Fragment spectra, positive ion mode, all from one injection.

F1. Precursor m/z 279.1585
95.0853 2
97.1010 2
107.0859 1
109.1011 2
111.0801 2
111.1167 1
121.1006 1
123.1168 3
124.1111 2
125.0951 1
135.1166 1
137.1317 1
139.1116 1
149.0229 100 C8H5O3+ (loss of C8H18O)
149.1340 1
151.1473 1
153.1282 2
163.1478 2
164.1430 2
167.1413 1
177.1632 2
191.1780 1
205.1936 1
209.1888 1
248.2865 1
261.2211 1
261.2572 4
Assignment: [M+H]+ of C16H22O4; a weak lead is Dibutyl phthalate, CCCCOC(=O)c1ccccc1C(=O)OCCCC or something close to it. Likely class: Benzene and substituted derivatives. Confidence 0.50. RT = 26.1 min.
Structure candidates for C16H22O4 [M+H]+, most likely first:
- Dibutyl phthalate, CCCCOC(=O)c1ccccc1C(=O)OCCCC (0.50)
- Diisobutyl phthalate, CC(C)COC(=O)c1ccccc1C(=O)OCC(C)C (0.07)
- MEHP, CCCCC(CC)COC(=O)c1ccccc1C(=O)O (0.05)
- something else (0.38)

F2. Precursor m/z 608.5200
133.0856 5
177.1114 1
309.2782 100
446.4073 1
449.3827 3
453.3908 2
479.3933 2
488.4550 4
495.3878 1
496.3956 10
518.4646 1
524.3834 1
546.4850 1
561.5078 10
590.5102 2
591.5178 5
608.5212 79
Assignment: Likely inorganic or metal-containing ion. This scan alone may not settle the call. Confidence 0.78. RT = 26.2 min

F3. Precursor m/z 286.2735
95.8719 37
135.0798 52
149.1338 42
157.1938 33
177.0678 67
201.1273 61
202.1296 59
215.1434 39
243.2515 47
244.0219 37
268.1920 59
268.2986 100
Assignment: Best ion formula, uncertain: C17H36NO2+. RT = 26.4 min

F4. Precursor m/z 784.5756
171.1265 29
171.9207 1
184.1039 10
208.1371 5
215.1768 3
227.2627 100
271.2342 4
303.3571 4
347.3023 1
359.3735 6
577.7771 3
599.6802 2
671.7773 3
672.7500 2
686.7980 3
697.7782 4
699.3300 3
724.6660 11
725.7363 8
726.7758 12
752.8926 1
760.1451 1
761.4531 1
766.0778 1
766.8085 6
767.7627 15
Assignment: Ion formula C40H82NO13+; adduct and structure open. This scan alone may not settle the call. RT = 26.4 min

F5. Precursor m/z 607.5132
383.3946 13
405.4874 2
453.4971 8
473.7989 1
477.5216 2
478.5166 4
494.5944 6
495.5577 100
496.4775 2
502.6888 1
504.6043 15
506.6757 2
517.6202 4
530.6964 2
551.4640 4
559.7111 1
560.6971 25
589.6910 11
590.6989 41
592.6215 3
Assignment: Likely inorganic or metal-containing ion. This scan alone may not settle the call. Confidence 0.78. RT = 26.5 min

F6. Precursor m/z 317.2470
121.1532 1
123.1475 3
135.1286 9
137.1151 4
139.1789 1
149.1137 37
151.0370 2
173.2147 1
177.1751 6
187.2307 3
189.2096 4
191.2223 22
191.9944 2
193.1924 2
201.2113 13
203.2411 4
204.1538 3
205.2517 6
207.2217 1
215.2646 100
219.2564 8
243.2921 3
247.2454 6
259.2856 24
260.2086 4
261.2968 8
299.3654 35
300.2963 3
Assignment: Ion formula C21H33O2+; adduct and structure open. This scan alone may not settle the call. Much of the strong signal is not assigned to this ion. RT = 26.5 min

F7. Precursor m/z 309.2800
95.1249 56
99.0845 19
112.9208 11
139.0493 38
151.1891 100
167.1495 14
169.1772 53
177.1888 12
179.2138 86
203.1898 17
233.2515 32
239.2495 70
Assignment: Ion formula C20H37O2+; adduct and structure open. This scan alone may not settle the call. Much of the strong signal is not assigned to this ion. RT = 26.6 min

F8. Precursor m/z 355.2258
95.0854 6 C7H11+
97.1010 4 C7H13+
103.0751 22 C5H11O2+
104.0784 9
109.1008 4 C8H13+
111.1165 2 C8H15+
117.9686 1
123.1167 3 C9H15+
127.1118 1 C8H15O+
137.1242 1
137.1306 1
144.1374 1
149.0594 8 C9H9O2+
149.1333 1
163.1325 1 C8H19O3+ (loss of C15H12)
177.0910 3 C11H13O2+ (loss of C12H18O)
183.8096 1
215.1387 1
233.1531 14 C15H21O2+ (loss of C8H10O)
253.1927 2 C19H25+ (loss of C4H6O3)
271.1685 3 C18H23O2+ (loss of C5H8O)
282.0837 1
285.0088 13
294.3145 3
295.2978 5
296.3014 2
299.1635 21 C19H23O3+ (loss of C4H8)
312.3248 23
313.3285 8
326.3398 8
327.3450 4
336.3226 4
336.3623 1
337.2128 3
337.3302 2
355.2260 100 precursor
Assignment: C23H31O3+; most likely C23H30O3 as [M+H]+. No structure assigned. Confidence 0.80. RT = 26.8 min

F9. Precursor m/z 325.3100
93.0694 6 C7H9+
95.0853 49 C7H11+
97.1010 39 C7H13+
99.0803 10 C6H11O+
107.0852 12 C8H11+
109.1009 59 C8H13+
111.0801 4 C7H11O+
111.1165 21 C8H15+
113.0953 6 C7H13O+
121.1009 18 C9H13+
123.1165 40 C9H15+
125.1321 4 C9H17+
127.1114 6 C8H15O+ (loss of C13H26O)
135.0800 4
135.1165 19 C10H15+ (loss of C11H26O2)
137.1322 19 C10H17+ (loss of C11H24O2)
142.1584 5
149.0598 4
149.1320 12 C11H17+ (loss of C10H24O2)
151.1473 11 C11H19+ (loss of C10H22O2)
163.1122 4
163.1476 15 C12H19+ (loss of C9H22O2)
167.1030 4
168.9607 3
177.1628 6 C13H21+ (loss of C8H20O2)
191.1786 6
205.1946 4
213.0670 12
215.2616 3
219.2106 4
233.2260 4
256.0258 3
269.1294 43
289.2894 5 C21H37+ (loss of 2 H2O)
307.2613 3
325.3073 100 precursor
Assignment: C21H41O2+; most likely C21H40O2 as [M+H]+. No structure assigned. Confidence 0.87. RT = 26.8 min

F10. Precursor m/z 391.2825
95.0853 39 C7H11+
97.1008 21 C7H13+
107.0855 16 C8H11+
109.1009 67 C8H13+
111.1166 22 C8H15+
119.0851 13 C9H11+
121.1007 30 C9H13+
123.0415 19
123.0800 18 C8H11O+
123.1167 49 C9H15+
125.0955 21 C8H13O+
132.1015 100
133.1049 56
134.1059 19
135.0803 24 C9H11O+
135.1163 24 C10H15+
137.0956 23 C9H13O+
137.1319 20 C10H17+
139.1110 12 C9H15O+
149.0229 15 C8H5O3+
149.0588 18 C9H9O2+
149.1318 16 C11H17+
151.1478 11 C11H19+
163.1105 15 C11H15O+
163.1474 19 C12H19+
165.1630 10 C12H21+
167.1428 10 C11H19O+
181.0835 12
283.2624 14 C18H35O2+ (loss of C6H4O2)
284.2657 39
285.2690 82
306.1799 32 C18H26O4+•
307.1852 34
333.2739 18
335.2136 55
373.3170 15
Assignment: Best ion formula, uncertain: C24H39O4+. Confidence 0.83. RT = 26.9 min

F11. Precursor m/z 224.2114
93.0694 9 C7H9+ (loss of C6H17N3)
98.0963 16 C6H12N+ (loss of C7H14N2)
100.1120 22 C6H14N+ (loss of C7H12N2)
109.1006 5 C8H13+ (loss of C5H13N3)
110.0960 15 C7H12N+ (loss of C6H14N2)
111.0803 7
112.1116 18 C7H14N+ (loss of C6H12N2)
121.0652 14
122.0953 7 C8H12N+ (loss of C5H14N2)
124.1120 13 C8H14N+ (loss of C5H12N2)
125.1070 45 C7H13N2+ (loss of C6H13N)
126.1283 5 C8H16N+ (loss of C5H10N2)
127.1227 12 C7H15N2+ (loss of C6H11N)
138.1271 15 C9H16N+ (loss of C4H10N2)
141.1380 10 C8H17N2+ (loss of C5H9N)
152.1430 19 C10H18N+ (loss of C3H8N2)
153.1380 14 C9H17N2+ (loss of C4H9N)
155.1539 7 C9H19N2+ (loss of C4H7N)
164.1063 21
164.1430 55 C11H18N+ (loss of C2H8N2)
165.0542 43
165.1375 13 C10H17N2+ (loss of C3H9N)
165.9582 5
167.0948 5
167.1536 100 C10H19N2+ (loss of C3H7N)
178.1201 5
181.1695 28 C11H21N2+ (loss of C2H5N)
182.1175 7
182.1533 40
186.9765 5
188.1079 5
206.1170 19
206.1508 9
207.1492 6
207.1847 27 C13H23N2+ (loss of NH3)
224.2144 68
Assignment: C13H26N3+; most likely C13H25N3 as [M+H]+. No structure assigned. This scan alone may not settle the call. Confidence 0.79. RT = 26.9 min

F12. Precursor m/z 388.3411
114.0912 4
132.1017 100 C6H14NO2+
150.1122 4 C6H16NO3+
283.2628 69 C18H35O2+ (loss of C4H11NO2)
388.3417 96 precursor
Assignment: Likely 2-[bis(2-hydroxyethyl)amino]ethyl hexadecanoate, CCCCCCCCCCCCCCCC(=O)OCCN(CCO)CCO or a close isomer (C22H45NO4, [M+H]+). Likely class: Fatty Acyls. Confidence 0.71. RT = 27.0 min.
Structure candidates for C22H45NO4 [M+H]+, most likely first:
- 2-[bis(2-hydroxyethyl)amino]ethyl hexadecanoate, CCCCCCCCCCCCCCCC(=O)OCCN(CCO)CCO (0.71)
- something else (0.29)

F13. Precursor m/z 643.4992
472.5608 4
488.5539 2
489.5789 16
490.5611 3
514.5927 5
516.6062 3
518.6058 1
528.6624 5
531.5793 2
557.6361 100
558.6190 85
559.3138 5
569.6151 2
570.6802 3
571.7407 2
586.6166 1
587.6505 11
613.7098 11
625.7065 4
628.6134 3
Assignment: Likely inorganic or metal-containing ion. This scan alone may not settle the call. Confidence 0.75. RT = 27.0 min

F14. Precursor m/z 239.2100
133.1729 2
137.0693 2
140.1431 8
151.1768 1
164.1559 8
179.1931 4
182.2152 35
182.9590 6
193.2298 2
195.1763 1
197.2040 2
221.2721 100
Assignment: Ion formula C14H27N2O+; adduct and structure open. This scan alone may not settle the call. Much of the strong signal is not assigned to this ion. RT = 27.1 min

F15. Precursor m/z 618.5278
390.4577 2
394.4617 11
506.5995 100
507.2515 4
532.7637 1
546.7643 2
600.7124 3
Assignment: Likely inorganic or metal-containing ion. This scan alone may not settle the call. Confidence 0.78. RT = 27.1 min

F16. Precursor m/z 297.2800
95.0851 63 C7H11+
97.1010 77 C7H13+
99.0443 14 C5H7O2+ (loss of C14H30)
107.0853 18 C8H11+ (loss of C11H26O2)
109.1006 72 C8H13+ (loss of C11H24O2)
111.1163 46 C8H15+ (loss of C11H22O2)
113.0957 32 C7H13O+ (loss of C12H24O)
121.1006 28 C9H13+ (loss of C10H24O2)
123.1164 48 C9H15+ (loss of C10H22O2)
127.1099 15
135.0796 57
135.1164 28 C10H15+ (loss of C9H22O2)
137.1319 50 C10H17+ (loss of C9H20O2)
149.0953 13
149.1327 28 C11H17+ (loss of C8H20O2)
151.1481 33 C11H19+ (loss of C8H18O2)
175.1122 13
177.1625 25
233.2289 15
239.2103 22
241.1225 17
261.2572 17 C19H33+ (loss of 2 H2O)
279.2301 70
279.2668 100 C19H35O+ (loss of H2O)
282.0056 13
Assignment: C19H37O2+; most likely C19H36O2 as [M+H]+. No structure assigned. Confidence 0.84. RT = 27.1 min

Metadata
Organism or sample type: Homo sapiens
Acquired on: LTQ Orbitrap Velos
Material: primary human airway epithelial cells
Treatment: icMERS-CoV infection
Method: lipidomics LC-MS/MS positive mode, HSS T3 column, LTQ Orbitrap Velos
Time: 12 h
Study: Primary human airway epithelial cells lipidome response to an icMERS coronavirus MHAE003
